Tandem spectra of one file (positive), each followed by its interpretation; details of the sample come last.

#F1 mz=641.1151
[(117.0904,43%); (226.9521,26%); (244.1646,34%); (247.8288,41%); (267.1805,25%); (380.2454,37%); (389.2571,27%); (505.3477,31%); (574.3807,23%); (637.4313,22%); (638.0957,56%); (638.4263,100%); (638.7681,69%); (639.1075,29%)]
Tentative composition C30H25O16+. This scan alone may not settle the call. Some main peaks are unassigned, so the spectrum may be mixed. Observed at 586 s.

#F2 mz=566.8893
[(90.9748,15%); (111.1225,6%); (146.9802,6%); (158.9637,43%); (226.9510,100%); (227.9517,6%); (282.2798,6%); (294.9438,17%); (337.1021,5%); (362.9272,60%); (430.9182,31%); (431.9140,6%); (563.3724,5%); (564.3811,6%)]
Likely inorganic or metal-containing ion. Observed at 596 s.

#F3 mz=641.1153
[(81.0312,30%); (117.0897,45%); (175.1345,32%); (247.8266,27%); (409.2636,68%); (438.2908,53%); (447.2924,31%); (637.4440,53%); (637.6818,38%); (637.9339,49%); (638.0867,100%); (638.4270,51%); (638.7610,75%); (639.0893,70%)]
Tentative composition C30H25O16+. This scan alone may not settle the call. Some main peaks are unassigned, so the spectrum may be mixed. Observed at 585 s.

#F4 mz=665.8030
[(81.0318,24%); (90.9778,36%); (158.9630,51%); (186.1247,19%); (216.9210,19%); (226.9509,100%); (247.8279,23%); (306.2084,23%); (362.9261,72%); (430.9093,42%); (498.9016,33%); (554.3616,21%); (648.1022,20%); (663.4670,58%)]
Likely inorganic or metal-containing ion. This scan alone may not settle the call. Observed at 595 s.

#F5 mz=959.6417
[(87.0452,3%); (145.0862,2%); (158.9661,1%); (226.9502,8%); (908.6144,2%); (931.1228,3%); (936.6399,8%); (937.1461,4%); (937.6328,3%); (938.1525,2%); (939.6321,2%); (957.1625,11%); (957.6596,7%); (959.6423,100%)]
Precursor loses HF to 939.6321. Fragments with one fitting formula: 145.0862 C7H13O3+. No confident formula. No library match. Observed at 592 s.

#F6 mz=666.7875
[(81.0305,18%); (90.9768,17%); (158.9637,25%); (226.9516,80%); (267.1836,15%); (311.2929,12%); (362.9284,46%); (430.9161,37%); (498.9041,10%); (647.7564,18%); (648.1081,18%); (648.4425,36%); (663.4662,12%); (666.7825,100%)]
Likely inorganic or metal-containing ion. Observed at 594 s.

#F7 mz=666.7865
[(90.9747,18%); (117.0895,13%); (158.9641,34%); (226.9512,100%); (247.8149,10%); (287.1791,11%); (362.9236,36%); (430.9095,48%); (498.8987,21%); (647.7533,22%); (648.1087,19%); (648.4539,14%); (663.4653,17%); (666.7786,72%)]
Likely inorganic or metal-containing ion. Observed at 594 s.

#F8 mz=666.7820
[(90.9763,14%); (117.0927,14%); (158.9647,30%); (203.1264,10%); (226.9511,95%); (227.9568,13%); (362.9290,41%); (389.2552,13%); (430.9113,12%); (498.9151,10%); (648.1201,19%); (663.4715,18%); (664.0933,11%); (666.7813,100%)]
Likely inorganic or metal-containing ion. This scan alone may not settle the call. Observed at 596 s.

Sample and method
Sample origin: Homo sapiens
Mass spectrometer: maXis
Preparation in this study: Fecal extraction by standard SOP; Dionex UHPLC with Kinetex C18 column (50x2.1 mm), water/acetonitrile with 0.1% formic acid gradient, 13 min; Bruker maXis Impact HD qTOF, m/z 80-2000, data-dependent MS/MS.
Material: feces
Project: Danone fermentation study
